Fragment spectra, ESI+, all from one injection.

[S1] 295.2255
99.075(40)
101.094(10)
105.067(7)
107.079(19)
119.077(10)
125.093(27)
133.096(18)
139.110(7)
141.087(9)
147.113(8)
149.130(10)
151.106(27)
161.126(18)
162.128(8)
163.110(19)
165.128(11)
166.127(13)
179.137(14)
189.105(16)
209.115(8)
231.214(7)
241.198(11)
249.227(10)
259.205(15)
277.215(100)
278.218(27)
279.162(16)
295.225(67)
The ion is C18H31O3+. Much of the strong signal is not assigned to this ion. Observed at 3.4 min.

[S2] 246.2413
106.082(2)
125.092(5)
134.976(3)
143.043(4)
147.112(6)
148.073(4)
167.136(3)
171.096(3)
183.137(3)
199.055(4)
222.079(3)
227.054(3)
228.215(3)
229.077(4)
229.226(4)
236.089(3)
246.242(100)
Ion formula probably C14H32NO2+. This scan alone may not settle the call. Observed at 3.4 min.

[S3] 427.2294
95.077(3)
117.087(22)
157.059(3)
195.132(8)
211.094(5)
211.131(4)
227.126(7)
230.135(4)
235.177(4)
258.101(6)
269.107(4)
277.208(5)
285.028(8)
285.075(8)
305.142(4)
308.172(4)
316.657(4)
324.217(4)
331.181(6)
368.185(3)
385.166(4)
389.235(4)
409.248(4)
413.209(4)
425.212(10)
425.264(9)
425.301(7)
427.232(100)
The ion is C20H36NaO8+. This ion alone may not settle the call. Observed at 3.4 min.

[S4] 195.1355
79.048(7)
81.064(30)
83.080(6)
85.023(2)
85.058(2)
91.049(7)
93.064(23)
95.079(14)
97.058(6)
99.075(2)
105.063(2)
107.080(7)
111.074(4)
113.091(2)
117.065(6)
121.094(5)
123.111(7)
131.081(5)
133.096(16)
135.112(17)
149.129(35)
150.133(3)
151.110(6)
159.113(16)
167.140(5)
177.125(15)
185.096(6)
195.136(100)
The ion is C12H19O2+. Observed at 3.4 min.

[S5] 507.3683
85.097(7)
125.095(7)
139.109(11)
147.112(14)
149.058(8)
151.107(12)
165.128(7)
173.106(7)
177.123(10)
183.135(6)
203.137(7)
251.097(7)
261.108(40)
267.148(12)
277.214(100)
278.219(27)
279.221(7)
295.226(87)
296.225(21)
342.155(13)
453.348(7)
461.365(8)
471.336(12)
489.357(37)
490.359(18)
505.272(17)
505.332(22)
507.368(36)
Ion formula probably C30H51O6+. (p = 0.82). Observed at 3.4 min.
Peaks:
125.095 C8H13O+
149.058 C9H9O2+
165.128 C11H17O+
261.108 C15H17O4+
277.214 C18H29O2+
295.226 C18H31O3+
461.365 C29H49O4+
489.357 C30H49O5+
507.368 precursor

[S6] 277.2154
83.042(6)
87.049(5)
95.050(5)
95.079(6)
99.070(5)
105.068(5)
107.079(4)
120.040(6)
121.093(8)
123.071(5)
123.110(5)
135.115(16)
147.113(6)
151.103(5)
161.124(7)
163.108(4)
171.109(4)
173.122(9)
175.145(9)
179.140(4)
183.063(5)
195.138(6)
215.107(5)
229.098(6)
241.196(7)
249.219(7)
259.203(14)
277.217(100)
The ion is C18H29O2+. Observed at 3.4 min.

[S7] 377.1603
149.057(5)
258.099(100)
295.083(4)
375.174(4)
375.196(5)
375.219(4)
Ion formula probably C18H26NaO7+. This ion alone may not settle the call. (p = 0.54). Observed at 3.4 min.
Peaks:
149.057 C7H10NaO2+

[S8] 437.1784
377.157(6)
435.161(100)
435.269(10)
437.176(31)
Likely formula C20H30O9 ([M+Na]+, ion C20H30NaO9+). Observed at 3.4 min.

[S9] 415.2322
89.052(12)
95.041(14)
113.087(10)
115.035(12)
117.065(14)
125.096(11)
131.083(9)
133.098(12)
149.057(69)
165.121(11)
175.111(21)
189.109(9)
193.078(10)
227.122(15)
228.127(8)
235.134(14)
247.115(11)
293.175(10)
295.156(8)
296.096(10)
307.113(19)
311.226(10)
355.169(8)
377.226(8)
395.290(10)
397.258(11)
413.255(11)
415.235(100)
The ion is C21H35O8+. This scan alone may not settle the call. Observed at 3.4 min.

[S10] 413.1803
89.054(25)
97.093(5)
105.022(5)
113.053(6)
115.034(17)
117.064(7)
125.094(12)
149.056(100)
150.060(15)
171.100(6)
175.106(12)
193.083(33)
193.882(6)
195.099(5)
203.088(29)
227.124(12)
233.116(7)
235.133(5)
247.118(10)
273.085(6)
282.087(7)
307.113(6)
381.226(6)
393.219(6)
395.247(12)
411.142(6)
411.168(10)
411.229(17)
Ion formula probably C20H29O9+. This scan alone may not settle the call. Much of the strong signal is not assigned to this ion. Observed at 3.5 min.

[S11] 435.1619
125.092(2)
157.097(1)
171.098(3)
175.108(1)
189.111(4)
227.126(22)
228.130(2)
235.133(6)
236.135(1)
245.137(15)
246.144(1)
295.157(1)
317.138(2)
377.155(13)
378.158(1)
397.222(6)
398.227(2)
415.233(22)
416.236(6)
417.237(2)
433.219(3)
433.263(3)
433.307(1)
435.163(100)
Ion formula probably C20H28NaO9+. This scan alone may not settle the call. (p = 0.75). Observed at 3.5 min.
Peaks:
125.092 C6H14NaO+
171.098 C7H16NaO3+
175.108 C10H16NaO+
189.111 C9H17O4+
235.133 C14H19O3+
317.138 C18H21O5+
435.163 precursor

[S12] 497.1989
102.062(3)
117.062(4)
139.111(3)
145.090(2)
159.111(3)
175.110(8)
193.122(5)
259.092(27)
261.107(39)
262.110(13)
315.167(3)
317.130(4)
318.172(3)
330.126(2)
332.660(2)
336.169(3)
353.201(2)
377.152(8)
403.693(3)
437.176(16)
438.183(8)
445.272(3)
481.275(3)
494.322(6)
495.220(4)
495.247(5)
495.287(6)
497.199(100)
Ion formula probably C22H34NaO11+. This scan alone may not settle the call. (p = 0.73). Observed at 3.5 min.
Peaks:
139.111 C9H15O+
193.122 C12H17O2+
259.092 C13H16NaO4+
261.107 C13H18NaO4+
377.152 C18H26NaO7+
437.176 C20H30NaO9+
497.199 precursor

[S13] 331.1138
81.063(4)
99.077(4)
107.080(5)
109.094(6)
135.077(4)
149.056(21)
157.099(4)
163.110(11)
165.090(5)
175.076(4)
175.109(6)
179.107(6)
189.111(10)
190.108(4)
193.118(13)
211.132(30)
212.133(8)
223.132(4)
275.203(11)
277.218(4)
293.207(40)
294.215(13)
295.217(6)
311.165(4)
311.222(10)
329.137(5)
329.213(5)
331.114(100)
Ion formula probably C16H20NaO6+. This scan alone may not settle the call. Observed at 3.5 min.

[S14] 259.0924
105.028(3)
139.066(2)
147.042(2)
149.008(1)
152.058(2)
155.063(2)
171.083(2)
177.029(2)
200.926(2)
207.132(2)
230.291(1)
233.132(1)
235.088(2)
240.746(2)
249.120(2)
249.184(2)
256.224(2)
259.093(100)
Ion formula probably C13H16NaO4+. This scan alone may not settle the call. Observed at 3.5 min.

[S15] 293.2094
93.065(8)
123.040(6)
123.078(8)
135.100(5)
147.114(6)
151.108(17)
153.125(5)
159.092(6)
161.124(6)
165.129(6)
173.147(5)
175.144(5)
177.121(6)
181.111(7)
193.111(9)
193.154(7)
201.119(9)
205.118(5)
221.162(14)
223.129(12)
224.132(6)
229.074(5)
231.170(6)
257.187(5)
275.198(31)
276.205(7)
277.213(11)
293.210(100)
Ion formula probably C18H29O3+. This scan alone may not settle the call. Observed at 3.5 min.

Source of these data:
Source: Homo sapiens
Instrument: maXis
Run details: material: skin; clinical group: healthy
Data set: DrugMetabolism
